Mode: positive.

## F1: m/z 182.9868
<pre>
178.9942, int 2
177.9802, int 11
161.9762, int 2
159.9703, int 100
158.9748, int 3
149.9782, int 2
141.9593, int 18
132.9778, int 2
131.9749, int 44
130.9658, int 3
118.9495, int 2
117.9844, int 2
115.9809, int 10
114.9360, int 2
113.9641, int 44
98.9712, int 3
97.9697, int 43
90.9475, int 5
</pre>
Likely inorganic or metal-containing ion. Elutes at 75 s.

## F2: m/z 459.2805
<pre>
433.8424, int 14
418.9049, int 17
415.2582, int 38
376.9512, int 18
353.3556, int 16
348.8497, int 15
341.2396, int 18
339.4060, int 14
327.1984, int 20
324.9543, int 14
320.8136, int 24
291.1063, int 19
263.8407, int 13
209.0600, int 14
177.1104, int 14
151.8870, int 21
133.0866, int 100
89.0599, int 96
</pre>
[M+H]+ of C20H42O11, probably decaethylene glycol, OCCOCCOCCOCCOCCOCCOCCOCCOCCOCCO. Elutes at 65 s.

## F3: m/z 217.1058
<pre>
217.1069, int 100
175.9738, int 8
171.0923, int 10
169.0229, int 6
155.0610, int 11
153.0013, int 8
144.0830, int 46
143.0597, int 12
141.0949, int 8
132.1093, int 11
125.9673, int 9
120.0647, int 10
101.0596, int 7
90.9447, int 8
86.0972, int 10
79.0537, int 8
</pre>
Ion formula probably C9H14N4NaO+. This scan alone may not settle the call. Elutes at 55 s.

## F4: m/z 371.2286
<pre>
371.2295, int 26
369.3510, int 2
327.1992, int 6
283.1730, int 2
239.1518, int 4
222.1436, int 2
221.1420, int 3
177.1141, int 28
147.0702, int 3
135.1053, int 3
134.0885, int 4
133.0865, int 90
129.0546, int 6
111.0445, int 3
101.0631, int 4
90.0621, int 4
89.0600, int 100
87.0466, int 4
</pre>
[M+H]+ of C16H34O9, probably Octaethylene glycol, OCCOCCOCCOCCOCCOCCOCCOCCO. Class: Organooxygen compounds. Elutes at 71 s.
Peaks: m/z 371.2295 C16H35O9+ precursor; m/z 239.1518 C10H23O6+ (piece *OCCOCCOCCOCCOCCO); m/z 177.1141 C8H17O4+ (piece *CCOCCOCCOCCO); m/z 133.0865 C6H13O3+ (piece *CCOCCOCCO); m/z 129.0546 C6H9O3+; m/z 89.0600 C4H9O2+ (piece *CCOCCO)
Ranked candidates for C16H34O9 [M+H]+: Octaethylene glycol, OCCOCCOCCOCCOCCOCCOCCOCCO: 89%; not listed: 11%

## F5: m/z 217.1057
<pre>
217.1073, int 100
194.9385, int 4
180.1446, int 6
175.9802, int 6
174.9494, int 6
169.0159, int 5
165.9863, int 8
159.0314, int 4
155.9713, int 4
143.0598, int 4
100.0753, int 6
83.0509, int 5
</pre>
Ion formula probably C10H17O5+. This scan alone may not settle the call. Elutes at 53 s.

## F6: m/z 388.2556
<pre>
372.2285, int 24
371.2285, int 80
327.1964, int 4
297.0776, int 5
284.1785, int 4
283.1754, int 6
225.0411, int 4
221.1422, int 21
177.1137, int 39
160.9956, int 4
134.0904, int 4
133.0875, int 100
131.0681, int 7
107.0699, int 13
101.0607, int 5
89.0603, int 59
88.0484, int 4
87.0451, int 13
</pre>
[M+NH4]+ of C16H34O9, probably Octaethylene glycol, OCCOCCOCCOCCOCCOCCOCCOCCO. Class: Organooxygen compounds. Elutes at 72 s.
Peaks: m/z 371.2285 C16H35O9+ loss of NH3; m/z 283.1754 C12H27O7+ (piece *OCCOCCOCCOCCOCCOCCO); m/z 177.1137 C8H17O4+ (piece *CCOCCOCCOCCO); m/z 133.0875 C6H13O3+ (piece *CCOCCOCCO); m/z 107.0699 C4H11O3+ (piece *OCCOCCO); m/z 101.0607 C5H9O2+; m/z 89.0603 C4H9O2+ (piece *CCOCCO); m/z 87.0451 C4H7O2+
Ranked candidates for C16H34O9 [M+NH4]+: Octaethylene glycol, OCCOCCOCCOCCOCCOCCOCCOCCO: 87%; not listed: 13%

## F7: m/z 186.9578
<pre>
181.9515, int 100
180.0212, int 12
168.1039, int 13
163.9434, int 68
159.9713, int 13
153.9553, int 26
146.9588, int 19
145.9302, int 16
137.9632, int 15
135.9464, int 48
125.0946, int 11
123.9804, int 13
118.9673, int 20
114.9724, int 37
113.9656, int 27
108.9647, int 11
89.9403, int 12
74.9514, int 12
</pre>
Likely inorganic or metal-containing ion. Elutes at 45 s.

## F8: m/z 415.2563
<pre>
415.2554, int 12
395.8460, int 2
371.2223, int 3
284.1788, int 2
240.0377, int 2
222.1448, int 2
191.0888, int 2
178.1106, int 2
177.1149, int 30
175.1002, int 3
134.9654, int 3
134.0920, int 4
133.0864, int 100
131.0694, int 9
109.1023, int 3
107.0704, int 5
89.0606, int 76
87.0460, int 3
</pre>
[M+H]+ of C18H38O10, probably Nonaethylene glycol, OCCOCCOCCOCCOCCOCCOCCOCCOCCO. This scan alone may not settle the call. Elutes at 73 s.
Peaks: m/z 415.2554 C18H39O10+ precursor; m/z 133.0864 C6H13O3+ (piece *CCOCCOCCO); m/z 107.0704 C4H11O3+ (piece *OCCOCCO); m/z 89.0606 C4H9O2+ (piece *CCOCCO)
Ranked candidates for C18H38O10 [M+H]+: Nonaethylene glycol, OCCOCCOCCOCCOCCOCCOCCOCCOCCO: 75%; OCCOCCOCCOCC(COCCO)COCCOCCOCCO: 3%; not listed: 22%

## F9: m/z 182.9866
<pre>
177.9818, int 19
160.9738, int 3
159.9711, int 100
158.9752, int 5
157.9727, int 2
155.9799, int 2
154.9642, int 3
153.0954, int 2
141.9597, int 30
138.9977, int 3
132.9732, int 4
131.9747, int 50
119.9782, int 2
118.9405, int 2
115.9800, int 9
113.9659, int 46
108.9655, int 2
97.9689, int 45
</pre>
Likely inorganic or metal-containing ion. Elutes at 74 s.

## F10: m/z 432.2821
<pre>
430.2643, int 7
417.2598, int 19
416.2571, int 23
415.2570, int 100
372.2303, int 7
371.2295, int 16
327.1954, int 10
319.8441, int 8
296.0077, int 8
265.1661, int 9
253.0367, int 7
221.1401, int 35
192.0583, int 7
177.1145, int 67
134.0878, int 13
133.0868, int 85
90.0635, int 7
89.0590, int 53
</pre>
Ion formula probably C18H42NO10+. This scan alone may not settle the call. Elutes at 54 s.
Peaks: m/z 415.2570 C18H39O10+ loss of NH3; m/z 371.2295 C16H35O9+ loss of C2H7NO; m/z 221.1401 C10H21O5+; m/z 177.1145 C8H17O4+; m/z 133.0868 C6H13O3+

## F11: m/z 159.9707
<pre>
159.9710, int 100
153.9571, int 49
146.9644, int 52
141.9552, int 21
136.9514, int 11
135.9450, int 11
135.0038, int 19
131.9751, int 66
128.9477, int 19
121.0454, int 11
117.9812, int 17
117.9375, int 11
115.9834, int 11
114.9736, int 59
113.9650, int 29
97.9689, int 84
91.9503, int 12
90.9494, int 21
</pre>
Likely inorganic or metal-containing ion. Elutes at 67 s.

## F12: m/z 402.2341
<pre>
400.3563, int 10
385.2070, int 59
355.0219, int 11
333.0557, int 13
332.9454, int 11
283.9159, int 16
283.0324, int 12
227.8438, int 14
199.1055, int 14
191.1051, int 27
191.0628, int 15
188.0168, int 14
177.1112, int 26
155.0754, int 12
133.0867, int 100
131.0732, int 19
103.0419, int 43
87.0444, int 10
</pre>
Ion formula probably C20H33N3NaO4+. This scan alone may not settle the call. Elutes at 59 s.
Peaks: m/z 199.1055 C7H16N2NaO3+; m/z 191.0628 C13H7N2+; m/z 131.0732 C9H9N+•; m/z 103.0419 C7H5N+•; m/z 87.0444 C4H7O2+

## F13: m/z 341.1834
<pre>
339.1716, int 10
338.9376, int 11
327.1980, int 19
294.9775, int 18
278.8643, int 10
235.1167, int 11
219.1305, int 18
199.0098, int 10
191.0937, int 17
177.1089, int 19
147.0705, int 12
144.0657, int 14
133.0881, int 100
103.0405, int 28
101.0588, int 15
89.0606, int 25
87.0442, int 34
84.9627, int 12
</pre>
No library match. No formula scored well. Small ions: 144.0657 C6H10NO3+, 103.0405 C4H7O3+, 89.0606 C4H9O2+, 87.0442 C4H7O2+. Commonly read as 89.0606 (polyethylene glycol unit), though other structures fit. Elutes at 46 s.

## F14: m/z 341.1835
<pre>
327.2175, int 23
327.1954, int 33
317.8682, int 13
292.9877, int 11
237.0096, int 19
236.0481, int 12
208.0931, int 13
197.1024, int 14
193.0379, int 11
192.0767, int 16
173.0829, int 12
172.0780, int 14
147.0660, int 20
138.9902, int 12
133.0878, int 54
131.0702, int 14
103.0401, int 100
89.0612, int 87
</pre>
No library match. No formula scored well. Small ions: 133.0878 C6H13O3+, 103.0401 C4H7O3+, 89.0612 C4H9O2+. Commonly read as 133.0878 (polyethylene glycol unit), 89.0612 (polyethylene glycol unit), though other structures fit. Elutes at 47 s.

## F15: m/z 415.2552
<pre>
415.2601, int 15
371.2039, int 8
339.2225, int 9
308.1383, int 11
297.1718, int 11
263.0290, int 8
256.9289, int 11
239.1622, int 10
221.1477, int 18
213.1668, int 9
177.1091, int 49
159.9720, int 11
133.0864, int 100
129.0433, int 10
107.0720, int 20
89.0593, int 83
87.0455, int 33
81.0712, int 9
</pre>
[M+H]+ of C18H38O10, probably Nonaethylene glycol, OCCOCCOCCOCCOCCOCCOCCOCCOCCO. Elutes at 50 s.
Peaks: m/z 415.2601 C18H39O10+ precursor; m/z 297.1718 C16H25O5+; m/z 133.0864 C6H13O3+ (piece *CCOCCOCCO); m/z 107.0720 C4H11O3+ (piece *OCCOCCO); m/z 89.0593 C4H9O2+ (piece *CCOCCO); m/z 87.0455 C4H7O2+; m/z 81.0712 C6H9+
Ranked candidates for C18H38O10 [M+H]+: Nonaethylene glycol, OCCOCCOCCOCCOCCOCCOCCOCCOCCO: 79%; COCOCOCCCOCOCCCOCOCCCOCCOCCO: 3%; not listed: 18%

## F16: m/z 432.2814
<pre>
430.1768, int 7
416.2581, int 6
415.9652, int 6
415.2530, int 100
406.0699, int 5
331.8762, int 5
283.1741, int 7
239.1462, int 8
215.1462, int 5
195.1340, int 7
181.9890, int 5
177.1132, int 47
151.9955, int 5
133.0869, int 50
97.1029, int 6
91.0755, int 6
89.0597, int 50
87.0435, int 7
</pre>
Ion formula probably C18H42NO10+. This scan alone may not settle the call. Elutes at 52 s.
Peaks: m/z 177.1132 C8H17O4+; m/z 133.0869 C6H13O3+; m/z 97.1029 C7H13+; m/z 91.0755 C4H11O2+; m/z 89.0597 C4H9O2+

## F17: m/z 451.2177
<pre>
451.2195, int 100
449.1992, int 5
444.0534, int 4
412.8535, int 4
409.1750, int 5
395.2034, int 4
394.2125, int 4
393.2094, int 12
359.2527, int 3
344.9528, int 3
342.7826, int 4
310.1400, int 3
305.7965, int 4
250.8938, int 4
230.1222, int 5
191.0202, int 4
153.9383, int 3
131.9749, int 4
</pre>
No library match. No formula scored well. Mass differences fit C3H6 to 409.1750. Elutes at 75 s.

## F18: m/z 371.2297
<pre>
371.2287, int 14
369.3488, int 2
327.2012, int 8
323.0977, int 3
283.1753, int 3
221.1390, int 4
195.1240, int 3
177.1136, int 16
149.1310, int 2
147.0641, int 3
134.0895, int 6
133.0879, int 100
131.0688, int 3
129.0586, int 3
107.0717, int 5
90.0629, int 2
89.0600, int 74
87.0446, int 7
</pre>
[M+H]+ of C16H34O9, probably Octaethylene glycol, OCCOCCOCCOCCOCCOCCOCCOCCO. Class: Organooxygen compounds. Elutes at 72 s.
Peaks: m/z 371.2287 C16H35O9+ precursor; m/z 221.1390 C10H21O5+ (piece *CCOCCOCCOCCOCCO); m/z 177.1136 C8H17O4+ (piece *CCOCCOCCOCCO); m/z 133.0879 C6H13O3+ (piece *CCOCCOCCO); m/z 107.0717 C4H11O3+ (piece *OCCOCCO); m/z 89.0600 C4H9O2+ (piece *CCOCCO); m/z 87.0446 C4H7O2+
Ranked candidates for C16H34O9 [M+H]+: Octaethylene glycol, OCCOCCOCCOCCOCCOCCOCCOCCO: 90%; not listed: 10%

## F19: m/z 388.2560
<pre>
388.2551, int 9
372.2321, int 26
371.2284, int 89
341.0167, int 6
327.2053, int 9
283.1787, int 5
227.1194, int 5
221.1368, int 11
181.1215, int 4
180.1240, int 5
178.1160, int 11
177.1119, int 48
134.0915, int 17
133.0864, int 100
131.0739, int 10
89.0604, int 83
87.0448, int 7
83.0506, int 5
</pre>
[M+NH4]+ of C16H34O9, probably Octaethylene glycol, OCCOCCOCCOCCOCCOCCOCCOCCO. Class: Organooxygen compounds. Elutes at 73 s.
Peaks: m/z 388.2551 C16H38NO9+ precursor; m/z 371.2284 C16H35O9+ loss of NH3; m/z 327.2053 C14H31O8+ (piece *OCCOCCOCCOCCOCCOCCOCCO); m/z 283.1787 C12H27O7+ (piece *OCCOCCOCCOCCOCCOCCO); m/z 180.1240 C7H18NO4+; m/z 133.0864 C6H13O3+ (piece *CCOCCOCCO); m/z 89.0604 C4H9O2+ (piece *CCOCCO); m/z 87.0448 C4H7O2+; m/z 83.0506 C5H7O+
Ranked candidates for C16H34O9 [M+NH4]+: Octaethylene glycol, OCCOCCOCCOCCOCCOCCOCCOCCO: 87%; not listed: 13%

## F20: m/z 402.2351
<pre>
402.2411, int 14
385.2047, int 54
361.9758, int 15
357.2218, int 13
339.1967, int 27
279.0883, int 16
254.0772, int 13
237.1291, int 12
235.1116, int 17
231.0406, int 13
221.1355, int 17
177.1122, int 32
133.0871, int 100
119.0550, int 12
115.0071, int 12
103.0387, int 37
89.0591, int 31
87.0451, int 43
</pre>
Ion formula probably C20H33N3NaO4+. This scan alone may not settle the call. Elutes at 57 s.
Peaks: m/z 402.2411 C20H33N3NaO4+ precursor; m/z 237.1291 C17H17O+; m/z 231.0406 C9H8N2NaO4+; m/z 87.0451 C4H7O2+

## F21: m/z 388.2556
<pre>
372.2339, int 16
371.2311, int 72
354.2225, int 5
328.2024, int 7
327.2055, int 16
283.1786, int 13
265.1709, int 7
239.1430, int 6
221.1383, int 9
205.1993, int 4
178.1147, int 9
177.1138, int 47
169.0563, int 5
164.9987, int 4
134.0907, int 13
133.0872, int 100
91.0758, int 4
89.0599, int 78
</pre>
[M+NH4]+ of C16H34O9, probably Octaethylene glycol, OCCOCCOCCOCCOCCOCCOCCOCCO. Class: Organooxygen compounds. Elutes at 72 s.
Peaks: m/z 371.2311 C16H35O9+ loss of NH3; m/z 327.2055 C14H31O8+ (piece *OCCOCCOCCOCCOCCOCCOCCO); m/z 283.1786 C12H27O7+ (piece *OCCOCCOCCOCCOCCOCCO); m/z 177.1138 C8H17O4+ (piece *CCOCCOCCOCCO); m/z 133.0872 C6H13O3+ (piece *CCOCCOCCO); m/z 91.0758 C4H11O2+ (piece *CCOCCO); m/z 89.0599 C4H9O2+ (piece *CCOCCO)
Ranked candidates for C16H34O9 [M+NH4]+: Octaethylene glycol, OCCOCCOCCOCCOCCOCCOCCOCCO: 87%; not listed: 13%

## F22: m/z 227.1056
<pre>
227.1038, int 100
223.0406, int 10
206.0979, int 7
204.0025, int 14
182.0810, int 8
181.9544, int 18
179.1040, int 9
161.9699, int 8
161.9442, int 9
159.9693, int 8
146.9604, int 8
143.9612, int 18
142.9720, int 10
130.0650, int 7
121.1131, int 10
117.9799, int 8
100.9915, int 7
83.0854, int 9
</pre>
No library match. No formula scored well. Mass differences fit CH4S to 179.1040. Small ions: 83.0854 C6H11+. Elutes at 73 s.

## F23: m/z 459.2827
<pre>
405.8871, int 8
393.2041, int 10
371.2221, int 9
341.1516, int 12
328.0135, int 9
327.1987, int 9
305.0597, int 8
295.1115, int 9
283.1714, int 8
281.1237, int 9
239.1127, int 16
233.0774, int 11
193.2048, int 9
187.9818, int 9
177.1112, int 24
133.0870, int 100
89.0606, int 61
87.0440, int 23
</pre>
Tentatively decaethylene glycol, OCCOCCOCCOCCOCCOCCOCCOCCOCCOCCO (C20H42O11, [M+H]+). Class: Organooxygen compounds. Elutes at 67 s.
Peaks: m/z 239.1127 C9H19O7+; m/z 133.0870 C6H13O3+; m/z 89.0606 C4H9O2+; m/z 87.0440 C4H7O2+
Ranked candidates for C20H42O11 [M+H]+: decaethylene glycol, OCCOCCOCCOCCOCCOCCOCCOCCOCCOCCO: 63%; not listed: 37%

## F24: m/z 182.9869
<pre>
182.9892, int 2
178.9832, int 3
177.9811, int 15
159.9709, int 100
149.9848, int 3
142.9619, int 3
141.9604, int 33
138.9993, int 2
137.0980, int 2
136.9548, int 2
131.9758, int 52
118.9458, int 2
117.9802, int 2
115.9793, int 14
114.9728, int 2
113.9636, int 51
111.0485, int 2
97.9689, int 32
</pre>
Likely inorganic or metal-containing ion. Elutes at 73 s.

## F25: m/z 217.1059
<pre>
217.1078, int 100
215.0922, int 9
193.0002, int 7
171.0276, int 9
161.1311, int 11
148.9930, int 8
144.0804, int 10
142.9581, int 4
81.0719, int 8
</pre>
Ion formula probably C10H17O5+. This scan alone may not settle the call. Elutes at 54 s.

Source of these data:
Organism: Homo sapiens
MS platform: maXis
Extract: 90% ethanol
Material: feces (swab extract)
Dataset: AMG 500 09202016
